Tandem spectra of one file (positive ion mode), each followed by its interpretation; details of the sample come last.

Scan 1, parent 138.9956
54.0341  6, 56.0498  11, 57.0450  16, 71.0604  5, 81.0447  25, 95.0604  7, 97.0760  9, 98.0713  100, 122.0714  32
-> Probably not a sample metabolite as such: iron adduct ion, FeC4H7N2+. A better scan would help confirm this. It comes off at 9.5 min.

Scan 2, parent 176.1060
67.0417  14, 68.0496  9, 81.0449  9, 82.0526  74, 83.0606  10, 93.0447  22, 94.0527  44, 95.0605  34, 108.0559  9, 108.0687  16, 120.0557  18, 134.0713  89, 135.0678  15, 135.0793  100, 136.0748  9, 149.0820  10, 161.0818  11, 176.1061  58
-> Best ion formula, uncertain: C11H14NO+. A better scan would help confirm this. It comes off at 9.6 min.

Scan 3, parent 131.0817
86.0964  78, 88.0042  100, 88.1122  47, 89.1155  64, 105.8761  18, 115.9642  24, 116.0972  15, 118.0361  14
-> Best ion formula, uncertain: C5H11N2O2+. Much of the strong signal is not assigned to this ion. It comes off at 9.6 min.

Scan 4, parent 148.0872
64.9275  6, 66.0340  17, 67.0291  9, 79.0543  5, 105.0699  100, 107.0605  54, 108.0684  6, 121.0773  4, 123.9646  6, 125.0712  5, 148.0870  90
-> The ion is C8H10N3+. It comes off at 9.7 min.

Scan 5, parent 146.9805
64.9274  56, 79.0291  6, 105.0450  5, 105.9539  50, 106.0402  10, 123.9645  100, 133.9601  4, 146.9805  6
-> Probably not a sample metabolite as such: magnesium adduct ion, MgC2H4N2O2Cl+. It comes off at 9.7 min.

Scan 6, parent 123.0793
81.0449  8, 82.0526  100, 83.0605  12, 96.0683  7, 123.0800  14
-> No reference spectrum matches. No formula scored well. Small ions: 83.0605 C4H7N2+, 81.0449 C4H5N2+. It comes off at 9.8 min.

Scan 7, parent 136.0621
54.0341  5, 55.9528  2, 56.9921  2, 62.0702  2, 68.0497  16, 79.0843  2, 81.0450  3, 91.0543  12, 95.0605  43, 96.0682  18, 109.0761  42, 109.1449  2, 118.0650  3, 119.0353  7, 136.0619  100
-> The ion is C5H6N5+. It comes off at 9.8 min.

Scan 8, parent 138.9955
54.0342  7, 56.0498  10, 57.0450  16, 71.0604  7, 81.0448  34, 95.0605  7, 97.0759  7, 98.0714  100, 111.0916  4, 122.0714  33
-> Probably not a sample metabolite as such: iron adduct ion, FeC4H7N2+. A better scan would help confirm this. It comes off at 9.9 min.

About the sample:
MS platform: Q Exactive
Sample: run type: blank
Dataset: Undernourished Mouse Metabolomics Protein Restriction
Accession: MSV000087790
